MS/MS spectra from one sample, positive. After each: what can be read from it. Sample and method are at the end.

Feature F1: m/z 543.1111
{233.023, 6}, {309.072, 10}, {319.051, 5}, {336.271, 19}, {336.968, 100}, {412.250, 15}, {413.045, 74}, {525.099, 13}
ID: Candidate ion formulas, none certain: C21H23N2O15+ (73% of fragment height). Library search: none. Eluted at 26.1 min. Collision energy 35.

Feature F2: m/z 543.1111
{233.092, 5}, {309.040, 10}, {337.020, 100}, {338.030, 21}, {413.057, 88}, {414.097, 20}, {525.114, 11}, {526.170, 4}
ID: Candidate ion formulas, none certain: C22H27N2O10S2+ (85% of fragment height). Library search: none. Eluted at 26.1 min. Collision energy 35.

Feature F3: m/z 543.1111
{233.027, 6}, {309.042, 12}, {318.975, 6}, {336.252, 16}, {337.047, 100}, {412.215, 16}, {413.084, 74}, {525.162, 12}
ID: Candidate ion formulas, none certain: C22H27N2O10S2+ (64% of fragment height). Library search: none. Eluted at 26.1 min. Collision energy 35.

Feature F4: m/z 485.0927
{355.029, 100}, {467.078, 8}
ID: Candidate ion formulas, none certain: C12H27N2O14P2+ (83% of fragment height); C14H22N4O13P+ (83% of fragment height). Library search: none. Eluted at 26.7 min. Collision energy 35.

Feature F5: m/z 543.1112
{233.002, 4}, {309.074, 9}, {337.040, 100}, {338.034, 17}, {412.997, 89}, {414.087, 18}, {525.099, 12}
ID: Neutral losses: H2O to 525.099. Candidate ion formulas, none certain: C21H23N2O15+ (91% of fragment height). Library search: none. Eluted at 26.8 min. Collision energy 35.

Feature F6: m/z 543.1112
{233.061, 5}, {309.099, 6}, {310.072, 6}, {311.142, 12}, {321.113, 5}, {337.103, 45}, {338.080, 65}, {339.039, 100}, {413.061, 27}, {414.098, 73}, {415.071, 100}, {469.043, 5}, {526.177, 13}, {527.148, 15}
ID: Candidate ion formulas, none certain: C22H27N2O10S2+ (86% of fragment height). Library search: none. Eluted at 26.9 min. Collision energy 35.

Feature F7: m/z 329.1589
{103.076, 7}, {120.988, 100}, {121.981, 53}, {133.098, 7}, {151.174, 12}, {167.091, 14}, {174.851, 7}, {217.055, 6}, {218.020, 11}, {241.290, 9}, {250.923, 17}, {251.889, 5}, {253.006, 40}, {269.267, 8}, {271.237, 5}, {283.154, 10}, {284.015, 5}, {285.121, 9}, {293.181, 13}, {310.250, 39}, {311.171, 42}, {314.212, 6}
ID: Formula: undetermined. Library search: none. Eluted at 27.6 min. Collision energy 35.

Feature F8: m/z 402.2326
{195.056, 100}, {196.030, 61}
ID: Candidate ion formulas, none certain: C19H37N3O2PS+ (73% of fragment height). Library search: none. Eluted at 28.2 min. Collision energy 35.

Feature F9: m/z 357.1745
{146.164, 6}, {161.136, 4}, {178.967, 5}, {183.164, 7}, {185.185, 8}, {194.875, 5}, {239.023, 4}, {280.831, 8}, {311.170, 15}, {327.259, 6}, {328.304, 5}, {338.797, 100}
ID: Neutral losses: CH2O2 to 311.170. Formula: undetermined. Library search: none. Eluted at 28.3 min. Collision energy 35.

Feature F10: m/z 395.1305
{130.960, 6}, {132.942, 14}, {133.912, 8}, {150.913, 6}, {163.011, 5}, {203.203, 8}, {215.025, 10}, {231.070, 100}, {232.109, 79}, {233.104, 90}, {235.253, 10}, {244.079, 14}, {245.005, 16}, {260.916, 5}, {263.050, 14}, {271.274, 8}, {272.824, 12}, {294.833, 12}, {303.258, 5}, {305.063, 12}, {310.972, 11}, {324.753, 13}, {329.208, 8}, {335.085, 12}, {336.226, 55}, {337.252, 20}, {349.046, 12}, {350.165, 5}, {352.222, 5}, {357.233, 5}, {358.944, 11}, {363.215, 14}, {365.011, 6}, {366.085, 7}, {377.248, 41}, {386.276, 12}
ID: Candidate ion formulas, none certain: C18H24ClN4O2S+ (48% of fragment height). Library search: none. Eluted at 28.5 min. Collision energy 35.

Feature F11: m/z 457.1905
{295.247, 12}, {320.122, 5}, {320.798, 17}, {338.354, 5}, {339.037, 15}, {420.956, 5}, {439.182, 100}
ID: Neutral losses: H2O to 439.182. Candidate ion formulas, none certain: C17H30N4NaO9+ (35% of fragment height). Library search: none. Eluted at 28.9 min. Collision energy 35.

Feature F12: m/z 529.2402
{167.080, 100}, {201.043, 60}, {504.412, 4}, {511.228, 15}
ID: Neutral losses: H2O to 511.228. Formula: undetermined. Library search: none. Eluted at 29.3 min. Collision energy 35.

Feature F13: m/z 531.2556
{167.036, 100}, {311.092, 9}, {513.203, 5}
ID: Formula: undetermined. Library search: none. Eluted at 29.4 min. Collision energy 35.

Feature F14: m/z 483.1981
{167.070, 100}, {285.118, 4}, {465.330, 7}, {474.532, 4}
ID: Formula: undetermined. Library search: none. Eluted at 29.6 min. Collision energy 35.

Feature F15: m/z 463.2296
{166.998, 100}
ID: Formula: undetermined. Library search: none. Eluted at 29.8 min. Collision energy 35.

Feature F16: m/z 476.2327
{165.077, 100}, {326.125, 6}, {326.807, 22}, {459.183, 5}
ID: Formula: undetermined. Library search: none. Eluted at 30.7 min. Collision energy 35.

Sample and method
Listed for the study as a whole: Petroselinum crispum, blank sample
MS platform: LTQ-FT (Thermo Fisher Scientific)
This injection: treatment: greenhouse grown, 15N labeled; cultivar: Paramount; tissue: shoot; organism: Petroselinum crispum
Data set: LC-MS analysis of parsley
Accession: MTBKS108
